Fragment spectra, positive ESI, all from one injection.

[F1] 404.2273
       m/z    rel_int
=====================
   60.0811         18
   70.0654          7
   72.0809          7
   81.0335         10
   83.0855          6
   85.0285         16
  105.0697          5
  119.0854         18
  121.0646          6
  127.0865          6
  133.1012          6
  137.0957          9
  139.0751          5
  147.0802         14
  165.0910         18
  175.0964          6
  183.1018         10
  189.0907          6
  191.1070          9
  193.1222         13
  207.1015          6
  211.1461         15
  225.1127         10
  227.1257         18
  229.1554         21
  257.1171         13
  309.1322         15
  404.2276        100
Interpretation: Ion formula probably C19H34NO8+. This scan alone may not settle the call. tR 2.2 min.
Peaks:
  m/z 81.0335 C5H5O+
  m/z 83.0855 C6H11+
  m/z 85.0285 C4H5O2+
  m/z 105.0697 C8H9+
  m/z 119.0854 C9H11+
  m/z 121.0646 C8H9O+
  m/z 133.1012 C10H13+
  m/z 137.0957 C9H13O+
  m/z 139.0751 C8H11O2+
  m/z 147.0802 C10H11O+
  m/z 165.0910 C10H13O2+
  m/z 175.0964 C8H15O4+
  m/z 183.1018 C10H15O3+
  m/z 189.0907 C12H13O2+
  m/z 191.1070 C12H15O2+
  m/z 193.1222 C12H17O2+
  m/z 207.1015 C12H15O3+ loss of C7H19NO5
  m/z 225.1127 C12H17O4+ loss of C7H17NO4
  m/z 257.1171 C16H17O3+ loss of C3H17NO5
  m/z 309.1322 C16H21O6+ loss of C3H13NO2
  m/z 404.2276 C19H34NO8+ (precursor)

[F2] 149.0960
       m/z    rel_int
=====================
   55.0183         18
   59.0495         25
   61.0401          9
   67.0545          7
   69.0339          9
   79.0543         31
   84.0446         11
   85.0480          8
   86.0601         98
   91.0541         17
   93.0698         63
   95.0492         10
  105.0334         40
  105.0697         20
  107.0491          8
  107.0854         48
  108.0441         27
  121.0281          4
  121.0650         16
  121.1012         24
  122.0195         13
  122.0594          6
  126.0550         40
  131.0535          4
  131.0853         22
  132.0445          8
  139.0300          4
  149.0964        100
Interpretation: Ion formula C10H13O+; adduct and structure open. tR 2.2 min.
Peaks:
  m/z 55.0183 C3H3O+ loss of C7H10
  m/z 59.0495 C3H7O+ loss of C7H6
  m/z 67.0545 C5H7+ loss of C5H6O
  m/z 69.0339 C4H5O+ loss of C6H8
  m/z 79.0543 C6H7+ loss of C4H6O
  m/z 91.0541 C7H7+ loss of C3H6O
  m/z 93.0698 C7H9+ loss of C3H4O
  m/z 95.0492 C6H7O+ loss of C4H6
  m/z 105.0334 C7H5O+ loss of C3H8
  m/z 105.0697 C8H9+ loss of C2H4O
  m/z 107.0491 C7H7O+ loss of C3H6
  m/z 107.0854 C8H11+ loss of C2H2O
  m/z 121.0650 C8H9O+ loss of C2H4
  m/z 121.1012 C9H13+ loss of CO
  m/z 131.0853 C10H11+ loss of H2O
  m/z 149.0964 C10H13O+ (precursor)

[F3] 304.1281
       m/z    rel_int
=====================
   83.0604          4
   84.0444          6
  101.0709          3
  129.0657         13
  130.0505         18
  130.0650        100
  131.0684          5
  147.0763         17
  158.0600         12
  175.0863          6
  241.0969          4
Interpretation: Likely indol-3-ylacetylglutamine, NC(=O)CCC(NC(=O)Cc1c[nH]c2ccccc12)C(=O)O (C15H17N3O4, [M+H]+). tR 2.2 min.
Peaks:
  m/z 84.0444 C4H6NO+
  m/z 129.0657 C5H9N2O2+ loss of C10H9NO2
  m/z 130.0505 C5H8NO3+ (*C(CCC(N)=O)C(=O)O)
  m/z 130.0650 C9H8N+ indolylmethyl (quinolinium)
  m/z 147.0763 C5H11N2O3+ (*NC(CCC(N)=O)C(=O)O)
  m/z 158.0600 C10H8NO+ (*C(=O)Cc1c[nH]c2ccccc12)
  m/z 175.0863 C10H11N2O+ (*NC(=O)Cc1c[nH]c2ccccc12)
  m/z 241.0969 C14H13N2O2+ loss of CH5NO2
Ranked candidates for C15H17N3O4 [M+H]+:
  72% indol-3-ylacetylglutamine, NC(=O)CCC(NC(=O)Cc1c[nH]c2ccccc12)C(=O)O
  28% other

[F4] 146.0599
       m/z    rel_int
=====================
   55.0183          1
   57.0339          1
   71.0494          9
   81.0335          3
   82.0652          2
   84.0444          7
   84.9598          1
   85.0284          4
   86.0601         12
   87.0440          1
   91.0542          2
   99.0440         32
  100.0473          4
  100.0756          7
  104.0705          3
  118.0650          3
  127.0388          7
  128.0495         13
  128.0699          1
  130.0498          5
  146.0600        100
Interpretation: Ion formula C9H8NO+; adduct and structure open. tR 2.3 min.

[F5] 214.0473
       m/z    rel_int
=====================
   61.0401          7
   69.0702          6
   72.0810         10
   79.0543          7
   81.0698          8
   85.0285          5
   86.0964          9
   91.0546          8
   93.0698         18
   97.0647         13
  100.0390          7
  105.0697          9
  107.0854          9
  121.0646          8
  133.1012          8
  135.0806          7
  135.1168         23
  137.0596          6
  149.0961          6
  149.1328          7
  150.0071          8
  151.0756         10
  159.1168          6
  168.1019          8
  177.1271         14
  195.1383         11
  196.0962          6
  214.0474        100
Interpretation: Ion formula C10H9NNaO3+; adduct and structure open. Another ion of the same compound would help confirm this. tR 2.3 min.

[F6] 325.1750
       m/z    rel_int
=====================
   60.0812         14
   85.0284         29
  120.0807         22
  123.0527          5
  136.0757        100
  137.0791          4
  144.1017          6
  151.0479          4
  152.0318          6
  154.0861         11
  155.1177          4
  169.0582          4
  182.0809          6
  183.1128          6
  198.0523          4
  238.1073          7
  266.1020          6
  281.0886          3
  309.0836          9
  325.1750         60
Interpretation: Ion formula probably C16H25N2O5+. This scan alone may not settle the call. tR 2.3 min.
Peaks:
  m/z 60.0812 C3H10N+
  m/z 85.0284 C4H5O2+
  m/z 120.0807 C8H10N+
  m/z 136.0757 C8H10NO+ loss of C8H15NO4
  m/z 144.1017 C7H14NO2+ loss of C9H11NO3
  m/z 154.0861 C8H12NO2+ loss of C8H13NO3
  m/z 182.0809 C9H12NO3+ loss of C7H13NO2
  m/z 183.1128 C9H15N2O2+ loss of C7H10O3
  m/z 238.1073 C12H16NO4+ loss of C4H9NO
  m/z 266.1020 C13H16NO5+ loss of C3H9N
  m/z 325.1750 C16H25N2O5+ (precursor)

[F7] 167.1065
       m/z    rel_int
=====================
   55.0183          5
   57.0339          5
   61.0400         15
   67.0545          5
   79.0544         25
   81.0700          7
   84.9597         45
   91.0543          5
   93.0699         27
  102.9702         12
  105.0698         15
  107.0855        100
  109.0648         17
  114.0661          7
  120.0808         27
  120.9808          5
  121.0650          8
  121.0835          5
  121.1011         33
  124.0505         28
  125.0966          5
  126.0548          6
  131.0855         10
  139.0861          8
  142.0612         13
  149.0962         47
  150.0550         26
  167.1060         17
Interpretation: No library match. No formula scored well. Mass differences fit H2O to 149.0962, CH2O2 to 121.1011, C2H4O2 to 107.0855. Small ions: 149.0962 C10H13O+, 125.0966 C8H13O+, 124.0505 C5H6N3O+, 121.1011 C9H13+, 121.0650 C8H9O+, 120.0808 C8H10N+, 114.0661 C4H8N3O+, 109.0648 C7H9O+, 107.0855 C8H11+, 105.0698 C8H9+, 93.0699 C7H9+, 91.0543 C7H7+, 81.0700 C6H9+, 79.0544 C6H7+, 67.0545 C5H7+, 57.0339 C3H5O+. tR 2.3 min.

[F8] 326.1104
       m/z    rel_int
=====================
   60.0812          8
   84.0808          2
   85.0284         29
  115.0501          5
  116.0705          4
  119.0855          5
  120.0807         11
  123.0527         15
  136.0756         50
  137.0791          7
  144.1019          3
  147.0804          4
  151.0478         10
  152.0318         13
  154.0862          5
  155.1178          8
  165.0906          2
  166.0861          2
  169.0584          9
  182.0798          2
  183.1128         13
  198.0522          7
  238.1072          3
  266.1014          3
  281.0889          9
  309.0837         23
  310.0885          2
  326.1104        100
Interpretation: Ion formula probably C15H17N3NaO4+. tR 2.3 min.
Peaks:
  m/z 60.0812 C3H10N+
  m/z 84.0808 C5H10N+
  m/z 85.0284 C4H5O2+
  m/z 115.0501 C4H7N2O2+
  m/z 116.0705 C5H10NO2+
  m/z 119.0855 C9H11+
  m/z 120.0807 C8H10N+
  m/z 123.0527 C4H8N2NaO+
  m/z 136.0756 C8H10NO+ loss of C7H7N2NaO3
  m/z 144.1019 C7H14NO2+ loss of C8H3N2NaO2
  m/z 147.0804 C10H11O+ loss of C5H6N3NaO3
  m/z 151.0478 C5H8N2NaO2+ loss of C10H9NO2
  m/z 152.0318 C5H7NNaO3+ loss of C10H10N2O
  m/z 154.0862 C8H12NO2+ loss of C7H5N2NaO2
  m/z 166.0861 C9H12NO2+ loss of C6H5N2NaO2
  m/z 169.0584 C5H10N2NaO3+ loss of C10H7NO
  m/z 183.1128 C9H15N2O2+ loss of C6H2NNaO2
  m/z 198.0522 C10H9NNaO2+ loss of C5H8N2O2
  m/z 238.1072 C12H16NO4+ loss of C3HN2Na
  m/z 281.0889 C14H14N2NaO3+ loss of CH3NO
  m/z 309.0837 C15H14N2NaO4+ loss of NH3
  m/z 326.1104 C15H17N3NaO4+ (precursor)
Ranked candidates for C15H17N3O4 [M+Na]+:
  35% indol-3-ylacetylglutamine, NC(=O)CCC(NC(=O)Cc1c[nH]c2ccccc12)C(=O)O
  65% other

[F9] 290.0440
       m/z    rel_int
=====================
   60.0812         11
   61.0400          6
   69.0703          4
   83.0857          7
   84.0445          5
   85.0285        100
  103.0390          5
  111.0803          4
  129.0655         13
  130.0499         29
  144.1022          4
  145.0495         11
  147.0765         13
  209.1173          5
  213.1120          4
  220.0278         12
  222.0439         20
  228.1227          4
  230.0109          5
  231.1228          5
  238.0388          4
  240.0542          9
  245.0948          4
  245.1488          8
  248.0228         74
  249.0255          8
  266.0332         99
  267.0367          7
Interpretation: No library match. No formula scored well. Small ions: 147.0765 C5H11N2O3+, 130.0499 C5H8NO3+, 129.0655 C5H9N2O2+, 103.0390 C4H7O3+, 85.0285 C4H5O2+, 84.0445 C4H6NO+, 83.0857 C6H11+, 60.0812 C3H10N+. tR 2.3 min.

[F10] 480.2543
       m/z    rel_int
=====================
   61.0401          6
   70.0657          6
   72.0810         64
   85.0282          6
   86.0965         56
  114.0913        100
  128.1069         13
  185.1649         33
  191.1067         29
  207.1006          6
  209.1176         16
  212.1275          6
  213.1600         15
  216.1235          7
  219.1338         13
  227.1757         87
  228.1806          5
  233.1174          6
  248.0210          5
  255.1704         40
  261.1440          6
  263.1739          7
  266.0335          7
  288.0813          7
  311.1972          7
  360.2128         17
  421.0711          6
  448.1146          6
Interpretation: Ion C20H38N3O10+, likely [M+H]+ of C20H37N3O10; structure open. tR 2.3 min.
Peaks:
  m/z 70.0657 C4H8N+
  m/z 72.0810 C4H10N+
  m/z 85.0282 C4H5O2+
  m/z 86.0965 C5H12N+
  m/z 114.0913 C6H12NO+
  m/z 128.1069 C7H14NO+
  m/z 185.1649 C10H21N2O+
  m/z 191.1067 C12H15O2+
  m/z 207.1006 C12H15O3+
  m/z 209.1176 C12H17O3+
  m/z 212.1275 C11H18NO3+
  m/z 213.1600 C11H21N2O2+
  m/z 216.1235 C10H18NO4+
  m/z 219.1338 C9H19N2O4+
  m/z 227.1757 C12H23N2O2+
  m/z 233.1174 C14H17O3+
  m/z 255.1704 C13H23N2O3+
  m/z 261.1440 C11H21N2O5+
  m/z 311.1972 C16H27N2O4+ loss of C4H11NO6
  m/z 360.2128 C16H30N3O6+ loss of C4H8O4

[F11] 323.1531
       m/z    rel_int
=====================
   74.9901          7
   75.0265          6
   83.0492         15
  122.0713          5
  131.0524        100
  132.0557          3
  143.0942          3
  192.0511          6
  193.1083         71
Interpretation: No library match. Tentative formulas, best first: C15H23N4O2S+, score 0.26. Small ions: 83.0492 C5H7O+. tR 2.3 min.

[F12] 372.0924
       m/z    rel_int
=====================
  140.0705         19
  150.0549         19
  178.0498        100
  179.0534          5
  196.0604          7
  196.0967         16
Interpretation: [M+H]+ of C15H17NO10; a weak lead is COc1ccc2c(c1)OC(OC1OC(C(=O)O)C(O)C(O)C1O)C(=O)N2 or something close to it. tR 2.3 min.
Peaks:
  m/z 140.0705 C7H10NO2+
  m/z 150.0549 C8H8NO2+
  m/z 178.0498 C9H8NO3+ loss of C6H10O7
  m/z 196.0604 C9H10NO4+ loss of C6H8O6
  m/z 196.0967 C10H14NO3+ loss of C5H4O7
Ranked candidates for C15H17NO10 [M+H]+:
  53% COc1ccc2c(c1)OC(OC1OC(C(=O)O)C(O)C(O)C1O)C(=O)N2
  47% other

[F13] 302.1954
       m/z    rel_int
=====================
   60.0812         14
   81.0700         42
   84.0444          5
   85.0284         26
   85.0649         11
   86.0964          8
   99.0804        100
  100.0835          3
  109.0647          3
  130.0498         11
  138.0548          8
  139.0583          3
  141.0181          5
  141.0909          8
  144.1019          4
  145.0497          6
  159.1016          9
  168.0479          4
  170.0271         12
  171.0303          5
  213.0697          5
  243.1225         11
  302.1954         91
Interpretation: Ion C15H28NO5+, likely [M+H]+ of C15H27NO5; structure open. tR 2.3 min.
Peaks:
  m/z 60.0812 C3H10N+
  m/z 81.0700 C6H9+
  m/z 84.0444 C4H6NO+
  m/z 85.0284 C4H5O2+
  m/z 85.0649 C5H9O+
  m/z 86.0964 C5H12N+
  m/z 99.0804 C6H11O+
  m/z 130.0498 C5H8NO3+ loss of C10H20O2
  m/z 138.0548 C7H8NO2+ loss of C8H20O3
  m/z 141.0181 C6H5O4+ loss of C9H23NO
  m/z 141.0909 C8H13O2+ loss of C7H15NO3
  m/z 144.1019 C7H14NO2+ loss of C8H14O3
  m/z 145.0497 C6H9O4+ loss of C9H19NO
  m/z 159.1016 C8H15O3+ loss of C7H13NO2
  m/z 243.1225 C12H19O5+ loss of C3H9N
  m/z 302.1954 C15H28NO5+ (precursor)

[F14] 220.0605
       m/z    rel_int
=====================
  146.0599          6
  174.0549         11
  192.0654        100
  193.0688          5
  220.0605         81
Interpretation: Tentatively 4-hydroxy-8-methoxyquinoline-2-carboxylic acid, COc1cccc2c(O)cc(C(=O)O)nc12 (C11H9NO4, [M+H]+). tR 2.3 min.
Peaks:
  m/z 146.0599 C9H8NO+ loss of C2H2O3
  m/z 174.0549 C10H8NO2+ loss of CH2O2
  m/z 192.0654 C10H10NO3+ loss of CO
  m/z 220.0605 C11H10NO4+ (precursor)
Ranked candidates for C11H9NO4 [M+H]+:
  56% 4-hydroxy-8-methoxyquinoline-2-carboxylic acid, COc1cccc2c(O)cc(C(=O)O)nc12
  44% other

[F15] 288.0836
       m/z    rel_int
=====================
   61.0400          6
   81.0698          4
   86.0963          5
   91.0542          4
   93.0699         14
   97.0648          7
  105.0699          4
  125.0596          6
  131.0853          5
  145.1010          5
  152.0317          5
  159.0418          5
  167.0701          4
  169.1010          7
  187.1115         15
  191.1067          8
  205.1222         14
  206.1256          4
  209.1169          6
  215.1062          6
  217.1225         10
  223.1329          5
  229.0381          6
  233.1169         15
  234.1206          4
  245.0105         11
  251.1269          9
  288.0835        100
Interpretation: Ion formula probably C13H15NNaO5+. tR 2.3 min.

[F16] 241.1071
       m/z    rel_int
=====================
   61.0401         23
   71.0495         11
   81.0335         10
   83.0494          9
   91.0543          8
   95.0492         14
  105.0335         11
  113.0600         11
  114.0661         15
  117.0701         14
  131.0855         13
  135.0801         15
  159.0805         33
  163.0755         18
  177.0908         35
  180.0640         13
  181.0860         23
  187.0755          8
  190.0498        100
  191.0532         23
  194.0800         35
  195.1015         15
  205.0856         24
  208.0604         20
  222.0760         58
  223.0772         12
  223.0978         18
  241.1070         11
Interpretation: Ion formula probably C12H17O5+. tR 2.4 min.

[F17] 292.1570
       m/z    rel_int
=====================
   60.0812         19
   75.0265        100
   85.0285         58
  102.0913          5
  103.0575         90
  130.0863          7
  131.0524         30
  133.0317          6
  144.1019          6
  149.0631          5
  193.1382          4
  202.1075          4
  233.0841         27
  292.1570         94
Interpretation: Ion formula probably C13H26NO4S+. tR 2.4 min.
Peaks:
  m/z 60.0812 C3H10N+
  m/z 75.0265 C3H7S+
  m/z 85.0285 C4H5O2+
  m/z 102.0913 C5H12NO+ loss of C8H14O3S
  m/z 103.0575 C5H11S+ loss of C8H15NO4
  m/z 130.0863 C6H12NO2+ loss of C7H14O2S
  m/z 131.0524 C6H11OS+ loss of C7H15NO3
  m/z 133.0317 C5H9O2S+ loss of C8H17NO2
  m/z 144.1019 C7H14NO2+ loss of C6H12O2S
  m/z 149.0631 C6H13O2S+ loss of C7H13NO2
  m/z 233.0841 C10H17O4S+ loss of C3H9N
  m/z 292.1570 C13H26NO4S+ (precursor)

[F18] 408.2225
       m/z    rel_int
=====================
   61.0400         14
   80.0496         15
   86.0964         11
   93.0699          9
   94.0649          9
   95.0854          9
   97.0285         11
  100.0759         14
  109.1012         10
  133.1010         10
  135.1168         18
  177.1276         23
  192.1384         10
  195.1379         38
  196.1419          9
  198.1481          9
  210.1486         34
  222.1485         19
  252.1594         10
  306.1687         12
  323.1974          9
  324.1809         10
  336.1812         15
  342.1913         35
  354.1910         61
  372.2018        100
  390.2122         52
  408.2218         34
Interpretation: Ion C18H34NO9+, likely [M+H]+ of C18H33NO9; structure open. tR 2.4 min.
Peaks:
  m/z 80.0496 C5H6N+
  m/z 86.0964 C5H12N+
  m/z 93.0699 C7H9+
  m/z 94.0649 C6H8N+
  m/z 95.0854 C7H11+
  m/z 97.0285 C5H5O2+
  m/z 100.0759 C5H10NO+
  m/z 109.1012 C8H13+
  m/z 133.1010 C10H13+
  m/z 135.1168 C10H15+
  m/z 177.1276 C12H17O+
  m/z 192.1384 C12H18NO+
  m/z 195.1379 C12H19O2+
  m/z 198.1481 C11H20NO2+
  m/z 210.1486 C12H20NO2+ loss of C6H14O7
  m/z 222.1485 C13H20NO2+ loss of C5H14O7
  m/z 306.1687 C17H24NO4+ loss of CH10O5
  m/z 324.1809 C17H26NO5+ loss of CH8O4
  m/z 336.1812 C18H26NO5+ loss of H8O4
  m/z 342.1913 C17H28NO6+ loss of CH6O3
  m/z 354.1910 C18H28NO6+ loss of 3 H2O
  m/z 372.2018 C18H30NO7+ loss of 2 H2O
  m/z 390.2122 C18H32NO8+ loss of H2O
  m/z 408.2218 C18H34NO9+ (precursor)

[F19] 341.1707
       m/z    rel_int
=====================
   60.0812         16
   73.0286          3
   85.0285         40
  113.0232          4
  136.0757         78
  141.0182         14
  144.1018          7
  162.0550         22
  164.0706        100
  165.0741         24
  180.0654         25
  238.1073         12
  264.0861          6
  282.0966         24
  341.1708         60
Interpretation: Ion formula probably C16H25N2O6+. tR 2.4 min.
Peaks:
  m/z 60.0812 C3H10N+
  m/z 85.0285 C4H5O2+
  m/z 113.0232 C5H5O3+
  m/z 136.0757 C8H10NO+
  m/z 141.0182 C6H5O4+
  m/z 144.1018 C7H14NO2+ loss of C9H11NO4
  m/z 162.0550 C9H8NO2+ loss of C7H17NO4
  m/z 164.0706 C9H10NO2+ loss of C7H15NO4
  m/z 180.0654 C9H10NO3+ loss of C7H15NO3
  m/z 238.1073 C12H16NO4+ loss of C4H9NO2
  m/z 264.0861 C13H14NO5+ loss of C3H11NO
  m/z 282.0966 C13H16NO6+ loss of C3H9N
  m/z 341.1708 C16H25N2O6+ (precursor)

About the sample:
Species: Homo sapiens
Mass spectrometer: Q Exactive
Sample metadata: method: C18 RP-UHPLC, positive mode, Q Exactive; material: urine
Data set: IIN - Seed Urine Data
Repository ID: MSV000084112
